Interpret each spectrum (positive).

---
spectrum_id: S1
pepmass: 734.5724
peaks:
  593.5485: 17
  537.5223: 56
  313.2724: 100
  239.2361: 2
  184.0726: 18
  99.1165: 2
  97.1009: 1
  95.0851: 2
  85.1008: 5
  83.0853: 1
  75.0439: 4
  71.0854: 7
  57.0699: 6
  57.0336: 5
Candidate ion formulas, none certain: C47H76NO5+, score 0.34. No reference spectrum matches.

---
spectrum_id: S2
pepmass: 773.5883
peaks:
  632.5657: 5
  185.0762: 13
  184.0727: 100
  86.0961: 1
Composition C43H83NO8P+; not identified further. The selected precursor is its M+1 isotope peak.

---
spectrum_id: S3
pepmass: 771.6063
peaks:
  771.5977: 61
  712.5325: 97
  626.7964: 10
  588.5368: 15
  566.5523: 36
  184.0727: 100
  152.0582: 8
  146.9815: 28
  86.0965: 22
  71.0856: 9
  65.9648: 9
Precursor loses C3H9N to 712.5325. Formula: undetermined. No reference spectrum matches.

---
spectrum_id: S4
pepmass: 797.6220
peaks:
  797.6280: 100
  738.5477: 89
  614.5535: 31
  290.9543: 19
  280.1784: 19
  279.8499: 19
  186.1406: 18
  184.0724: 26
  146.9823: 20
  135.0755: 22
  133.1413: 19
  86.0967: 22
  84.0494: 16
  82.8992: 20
A weak lead: PC O-36:1, C44H88NO7P, [M+Na]+. The selected precursor is its M+1 isotope peak.

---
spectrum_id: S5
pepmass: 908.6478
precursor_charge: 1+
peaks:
  810.6652: 43  # C44H92NO11+ loss of C4H2OS
  630.6140: 100  # C42H80NO2+
  475.8368: 32
  331.0954: 29
  264.2678: 69  # C18H34N+
C48H94NO12S+; most likely C48H93NO12S as [M+H]+. No structure assigned. Likely class: Sphingolipids.

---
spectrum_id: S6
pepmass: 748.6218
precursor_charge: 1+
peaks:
  748.6191: 7  # C42H87NO7P+ (precursor)
  184.0728: 100  # C5H15NO4P+
[M+H]+ of PC O-34:0, C42H86NO7P. A better scan would help confirm this.

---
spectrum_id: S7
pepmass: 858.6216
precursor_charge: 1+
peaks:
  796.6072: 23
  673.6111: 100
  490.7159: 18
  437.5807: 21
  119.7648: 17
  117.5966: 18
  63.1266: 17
Tentative composition C47H89NO10P+.

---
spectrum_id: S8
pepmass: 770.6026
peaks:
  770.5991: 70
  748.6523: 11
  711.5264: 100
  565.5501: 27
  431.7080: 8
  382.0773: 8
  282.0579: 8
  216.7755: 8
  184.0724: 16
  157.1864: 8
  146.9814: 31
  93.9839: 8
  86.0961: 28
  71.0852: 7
Precursor loses C3H9N to 711.5264. Formula: undetermined. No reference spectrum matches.

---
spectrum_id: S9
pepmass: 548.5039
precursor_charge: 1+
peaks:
  419.3502: 45  # C27H47O3+ loss of C8H19N
  246.0190: 7
  234.1557: 6
  205.1223: 8  # C13H17O2+
  167.0695: 69  # C9H11O3+
  149.0591: 100  # C9H9O2+
  107.0488: 76  # C7H7O+
  106.9643: 6
  57.0633: 5
[M+NH4]+ of C35H62O3; probably Irganox 1076, CCCCCCCCCCCCCCCCCCOC(=O)CCc1cc(C(C)(C)C)c(O)c(C(C)(C)C)c1 or a near isomer.
Chance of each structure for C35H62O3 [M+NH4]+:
- Irganox 1076, CCCCCCCCCCCCCCCCCCOC(=O)CCc1cc(C(C)(C)C)c(O)c(C(C)(C)C)c1: 72%
- octadecyl 3-(2,3-ditert-butyl-4-hydroxyphenyl)propanoate, CCCCCCCCCCCCCCCCCCOC(=O)CCc1ccc(O)c(C(C)(C)C)c1C(C)(C)C: 5%
- not listed: 23%

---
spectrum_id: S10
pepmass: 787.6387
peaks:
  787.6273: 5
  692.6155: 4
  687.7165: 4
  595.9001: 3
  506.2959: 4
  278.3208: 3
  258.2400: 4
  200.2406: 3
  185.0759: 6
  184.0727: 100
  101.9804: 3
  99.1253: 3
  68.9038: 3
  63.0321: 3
Tentative composition C45H89NO7P+.

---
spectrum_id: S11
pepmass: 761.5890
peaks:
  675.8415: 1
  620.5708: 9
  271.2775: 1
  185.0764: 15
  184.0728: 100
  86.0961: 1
Composition C42H83NO8P+; not identified further. The selected precursor is its M+1 isotope peak.

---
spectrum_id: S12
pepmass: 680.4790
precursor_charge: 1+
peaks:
  663.4520: 74  # C42H64O4P+ loss of NH3
  607.3889: 100  # C38H56O4P+ loss of C4H11N
  551.3295: 71
  506.1422: 14
  497.7299: 12
  495.2646: 13  # C30H40O4P+ loss of C12H27N
  362.3416: 13  # C24H44NO+
  344.1960: 11  # C17H31NO4P+
  64.0452: 9
[M+NH4]+ of C42H63O4P, probably Tris(2,4-di-tert-butylphenyl)phosphate, CC(C)(C)c1ccc(OP(=O)(Oc2ccc(C(C)(C)C)cc2C(C)(C)C)Oc2ccc(C(C)(C)C)cc2C(C)(C)C)c(C(C)(C)C)c1. Likely class: Organic phosphoric acids and derivatives.
Chance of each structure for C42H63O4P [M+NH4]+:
- Tris(2,4-di-tert-butylphenyl)phosphate, CC(C)(C)c1ccc(OP(=O)(Oc2ccc(C(C)(C)C)cc2C(C)(C)C)Oc2ccc(C(C)(C)C)cc2C(C)(C)C)c(C(C)(C)C)c1: 70%
- tris(3,5-ditert-butylphenyl) phosphate, CC(C)(C)c1cc(OP(=O)(Oc2cc(C(C)(C)C)cc(C(C)(C)C)c2)Oc2cc(C(C)(C)C)cc(C(C)(C)C)c2)cc(C(C)(C)C)c1: 4%
- not listed: 26%

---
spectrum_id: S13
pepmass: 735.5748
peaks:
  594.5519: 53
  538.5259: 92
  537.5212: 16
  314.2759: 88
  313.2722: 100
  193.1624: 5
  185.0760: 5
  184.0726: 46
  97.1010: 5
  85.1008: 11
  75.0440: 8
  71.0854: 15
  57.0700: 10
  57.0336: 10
Formula: undetermined. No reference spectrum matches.

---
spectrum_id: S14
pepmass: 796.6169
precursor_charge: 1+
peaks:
  796.6163: 69  # C44H88NNaO7P+ (precursor)
  737.5423: 100  # C41H79NaO7P+ loss of C3H9N
  737.4180: 7
  613.5483: 18  # C39H74NaO3+ loss of C5H14NO4P
  591.5700: 28  # C39H75O3+
  566.6828: 4
  365.9757: 4
  184.0710: 6
  146.9813: 24  # C2H5NaO4P+
  86.0962: 28  # C5H12N+
  85.1009: 6  # C6H13+
  81.9495: 5
  71.0855: 8  # C5H11+
  57.0701: 6  # C4H9+
Tentative composition C44H88NNaO7P+. Likely class: Glycerophospholipids.

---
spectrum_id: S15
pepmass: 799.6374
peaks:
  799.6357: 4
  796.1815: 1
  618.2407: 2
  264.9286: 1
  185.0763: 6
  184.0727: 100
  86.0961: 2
[M+H]+ of PC O-38:3, C46H88NO7P. The selected precursor is its M+1 isotope peak.

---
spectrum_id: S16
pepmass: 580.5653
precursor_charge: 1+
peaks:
  562.5477: 20
  512.3779: 19
  278.2830: 51  # C19H36N+
  264.2671: 100  # C18H34N+
  97.9558: 17
Probably Cer 37:1;O2, C37H73NO3, as [M+H]+.

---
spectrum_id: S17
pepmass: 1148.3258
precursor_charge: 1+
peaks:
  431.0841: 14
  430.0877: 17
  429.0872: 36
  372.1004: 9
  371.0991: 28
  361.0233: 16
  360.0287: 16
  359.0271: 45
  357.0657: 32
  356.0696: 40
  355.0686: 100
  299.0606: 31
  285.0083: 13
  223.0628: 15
Likely siloxane background ion.

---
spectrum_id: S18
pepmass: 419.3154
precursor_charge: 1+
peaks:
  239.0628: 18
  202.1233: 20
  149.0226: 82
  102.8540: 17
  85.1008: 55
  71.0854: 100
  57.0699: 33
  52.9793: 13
Candidate ion formulas, none certain: C26H43O4+, score 0.70. Top candidate: [M+H]+ of C26H42O4. Under C26H43O4+: assigned ions: 149.0226 C8H5O3+, 85.1008 C6H13+, 71.0854 C5H11+, 57.0699 C4H9+. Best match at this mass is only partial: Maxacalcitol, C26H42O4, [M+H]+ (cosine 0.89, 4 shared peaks).

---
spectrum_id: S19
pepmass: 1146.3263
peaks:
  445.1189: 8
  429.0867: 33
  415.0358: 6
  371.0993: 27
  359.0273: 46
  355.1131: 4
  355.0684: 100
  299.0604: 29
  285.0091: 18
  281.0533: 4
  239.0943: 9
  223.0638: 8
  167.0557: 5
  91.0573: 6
Likely siloxane background ion.

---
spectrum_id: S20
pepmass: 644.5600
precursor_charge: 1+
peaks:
  621.8719: 87
  548.1511: 77
  385.2739: 93
  311.2339: 87
  293.2257: 86  # C22H29+
  150.1472: 66
  133.1003: 100  # C10H13+
  119.0850: 82  # C9H11+
  103.1109: 68  # C6H15O+
  85.1008: 95  # C6H13+
  75.0439: 81  # C3H7O2+
  71.0853: 100  # C5H11+
  57.0701: 99  # C4H9+
  57.0337: 82  # C3H5O+
C41H74NO4+; most likely C41H70O4 as [M+NH4]+. No structure assigned. A better scan would help confirm this.
Chance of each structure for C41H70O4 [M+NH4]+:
- CC(C)CCCC(C)C1CCC2C3CC=C4CC(OC(=O)CCCCCCCCCCCCC(=O)O)CCC4(C)C3CCC12C: 9%
- not listed: 91%

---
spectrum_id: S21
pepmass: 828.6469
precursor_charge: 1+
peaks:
  734.8170: 6
  472.3584: 6
  395.8673: 6
  340.3212: 4  # C21H42NO2+
  240.9249: 8
  184.0727: 100  # C5H15NO4P+
  99.0924: 5
  72.0940: 4
  69.0309: 4
Tentative composition C47H91NO8P+. Likely class: Glycerophospholipids.

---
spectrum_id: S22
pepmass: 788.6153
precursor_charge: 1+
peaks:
  788.6149: 7  # C44H87NO8P+ (precursor)
  184.0727: 100  # C5H15NO4P+
  86.0961: 1
C44H87NO8P+; most likely C44H86NO8P as [M+H]+. No structure assigned. Likely class: Glycerophospholipids.

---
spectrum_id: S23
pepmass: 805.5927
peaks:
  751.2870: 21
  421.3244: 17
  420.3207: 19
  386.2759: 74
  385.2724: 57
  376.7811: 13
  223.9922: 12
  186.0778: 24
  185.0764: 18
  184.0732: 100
Composition C47H83NO7P+; not identified further. The selected precursor is its M+1 isotope peak.

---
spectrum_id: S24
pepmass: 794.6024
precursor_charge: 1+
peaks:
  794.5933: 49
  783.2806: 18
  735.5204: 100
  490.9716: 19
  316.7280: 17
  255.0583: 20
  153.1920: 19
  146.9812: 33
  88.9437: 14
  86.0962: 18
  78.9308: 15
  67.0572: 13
Tentative composition C44H86NNaO7P+.

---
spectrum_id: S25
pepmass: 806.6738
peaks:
  748.6243: 17
  543.6573: 4
  493.7116: 4
  485.9651: 6
  246.7386: 4
  231.0160: 4
  184.0727: 100  # C5H15NO4P+
  84.0158: 3
  77.9028: 3
Probably SM 39:1;O3, C44H89N2O7P, as [M+NH4]+.

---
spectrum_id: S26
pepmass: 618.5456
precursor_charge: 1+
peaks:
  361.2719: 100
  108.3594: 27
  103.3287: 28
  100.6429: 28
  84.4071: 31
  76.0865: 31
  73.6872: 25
Tentative composition C39H72NO4+. This ion alone may not settle the call. Some main peaks are unassigned, so the spectrum may be mixed.

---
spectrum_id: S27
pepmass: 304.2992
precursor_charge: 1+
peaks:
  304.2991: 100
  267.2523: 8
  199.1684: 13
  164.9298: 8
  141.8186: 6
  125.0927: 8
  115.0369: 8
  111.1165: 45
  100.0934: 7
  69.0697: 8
Candidate ion formulas, none certain: C21H38N+, score 0.14. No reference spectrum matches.

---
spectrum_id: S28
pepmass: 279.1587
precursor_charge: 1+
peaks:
  205.0847: 2
  167.0334: 3
  149.0228: 100  # C8H5O3+ loss of C8H18O
  57.0700: 22  # C4H9+
Tentatively Dibutyl phthalate, CCCCOC(=O)c1ccccc1C(=O)OCCCC or a related isomer (C16H22O4, [M+H]+). Likely class: Benzene and substituted derivatives.
Chance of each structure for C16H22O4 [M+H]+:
- Dibutyl phthalate, CCCCOC(=O)c1ccccc1C(=O)OCCCC: 55%
- Diisobutyl phthalate, CC(C)COC(=O)c1ccccc1C(=O)OCC(C)C: 11%
- not listed: 34%

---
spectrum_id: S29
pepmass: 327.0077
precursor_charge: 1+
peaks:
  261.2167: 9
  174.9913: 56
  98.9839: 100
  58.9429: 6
Tentatively Tris(2-chloropropyl) phosphate, CC(Cl)COP(=O)(OCC(C)Cl)OCC(C)Cl or a related isomer (C9H18Cl3O4P, [M+H]+).
Chance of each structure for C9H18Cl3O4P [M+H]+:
- Tris(2-chloropropyl) phosphate, CC(Cl)COP(=O)(OCC(C)Cl)OCC(C)Cl: 22%
- Tris(1-chloro-2-propyl)phosphate, CC(CCl)OP(=O)(OC(C)CCl)OC(C)CCl: 7%
- bis(1-chloropropan-2-yl) 2-chloropropyl phosphate, CC(Cl)COP(=O)(OC(C)CCl)OC(C)CCl: 3%
- not listed: 68%

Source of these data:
Source: Homo sapiens
Instrument: Thermo Q Exactive Orbitrap
Study design: Lipidomics of CWR22res prostate cancer cells comparing empty-vector control with THEM6 overexpression. Part of a study of how THEM6 shapes lipid remodelling, especially ether lipids, in castration-resistant prostate cancer. Each line was run in three biological replicates with three injection sets.
Sample metadata: material: prostate cancer cells; extract: butanol-methanol 1:1; genotype: empty vector control; strain: CWR22res; chromatography: Reversed phase; Acquity CSH C18 (100 x 2.1mm, 1.7um)
Title: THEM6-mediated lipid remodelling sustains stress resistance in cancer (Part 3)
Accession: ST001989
